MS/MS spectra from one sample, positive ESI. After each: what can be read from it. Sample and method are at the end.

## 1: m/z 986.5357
pic 99.896 / 17.6;
pic 115.089 / 17.8;
pic 116.072 / 15.5;
pic 199.107 / 15.7 [C9H15N2O3+];
pic 245.109 / 15.5;
pic 358.193 / 17.4;
pic 360.190 / 19.7;
pic 365.222 / 44.4;
pic 383.227 / 29.2;
pic 440.254 / 29.4;
pic 480.282 / 69.4;
pic 481.281 / 27.5;
pic 507.255 / 20.4;
pic 578.357 / 15.5;
pic 609.333 / 16.4;
pic 627.345 / 16.7;
pic 628.358 / 19.0;
pic 661.347 / 23.6;
pic 724.404 / 23.6;
pic 725.409 / 19.0;
pic 752.125 / 16.0;
pic 871.478 / 33.8;
pic 872.456 / 16.2 [C46H62N7O10+ loss of C5H10N2O];
pic 887.455 / 18.1 [C47H63N6O11+ loss of C4H9N3];
pic 895.840 / 16.0;
pic 971.449 / 18.1;
pic 984.485 / 22.9;
pic 986.540 / 100.0 [precursor]
Assignment: Best ion formula, uncertain: C51H72N9O11+. RT 4.4 min.

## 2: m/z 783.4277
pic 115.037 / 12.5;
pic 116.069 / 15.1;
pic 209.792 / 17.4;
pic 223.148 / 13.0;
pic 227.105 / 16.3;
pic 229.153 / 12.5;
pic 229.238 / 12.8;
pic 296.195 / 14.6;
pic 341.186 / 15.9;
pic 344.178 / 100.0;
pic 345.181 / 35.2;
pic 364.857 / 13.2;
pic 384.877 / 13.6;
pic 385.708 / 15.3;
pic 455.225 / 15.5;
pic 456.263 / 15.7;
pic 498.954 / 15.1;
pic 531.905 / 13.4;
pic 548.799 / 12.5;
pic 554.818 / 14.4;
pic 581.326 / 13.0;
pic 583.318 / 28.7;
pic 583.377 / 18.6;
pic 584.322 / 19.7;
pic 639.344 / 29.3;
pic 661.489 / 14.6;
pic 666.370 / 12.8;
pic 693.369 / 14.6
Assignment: Small ions: 116.069 C5H10NO2+. No formula scored well. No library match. RT 4.8 min.

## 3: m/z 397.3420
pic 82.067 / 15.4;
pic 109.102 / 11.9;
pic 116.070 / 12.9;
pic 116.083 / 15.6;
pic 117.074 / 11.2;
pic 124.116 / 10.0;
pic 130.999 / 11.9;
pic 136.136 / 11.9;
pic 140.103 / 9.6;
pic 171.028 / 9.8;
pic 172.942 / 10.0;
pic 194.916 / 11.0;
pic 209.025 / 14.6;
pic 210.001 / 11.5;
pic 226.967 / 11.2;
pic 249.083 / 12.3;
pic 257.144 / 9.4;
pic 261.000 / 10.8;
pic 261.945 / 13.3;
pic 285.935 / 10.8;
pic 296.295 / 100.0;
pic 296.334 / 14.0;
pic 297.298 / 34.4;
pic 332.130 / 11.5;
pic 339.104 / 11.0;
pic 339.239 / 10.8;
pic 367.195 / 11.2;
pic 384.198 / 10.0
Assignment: Tentatively the lipid FA 18:1 amide of ornithine (C23H44N2O3, [M+H]+). Some main peaks are unassigned, so the spectrum may be mixed. RT 6.7 min.

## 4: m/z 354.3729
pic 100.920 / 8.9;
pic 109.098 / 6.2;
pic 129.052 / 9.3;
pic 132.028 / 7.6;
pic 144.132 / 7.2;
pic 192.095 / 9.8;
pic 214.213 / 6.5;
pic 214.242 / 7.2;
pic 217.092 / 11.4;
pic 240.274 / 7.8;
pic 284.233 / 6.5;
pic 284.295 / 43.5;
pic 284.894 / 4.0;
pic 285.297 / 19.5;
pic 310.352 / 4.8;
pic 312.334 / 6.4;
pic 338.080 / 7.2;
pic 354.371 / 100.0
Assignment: Tentatively amylamine-C18:0, CCCCCCCCCCCCCCCCCC(=O)NCCCCC or a related isomer (C23H47NO, [M+H]+). RT 10.3 min.

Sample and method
Source: Pseudomonas aeruginosa
Mass spectrometer: maXis
Preparation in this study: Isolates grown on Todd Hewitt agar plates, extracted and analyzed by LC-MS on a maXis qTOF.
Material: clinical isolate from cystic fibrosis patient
Medium: Todd Hewitt agar
Data set: CF Strains Todd Hewitt Agar
Accession: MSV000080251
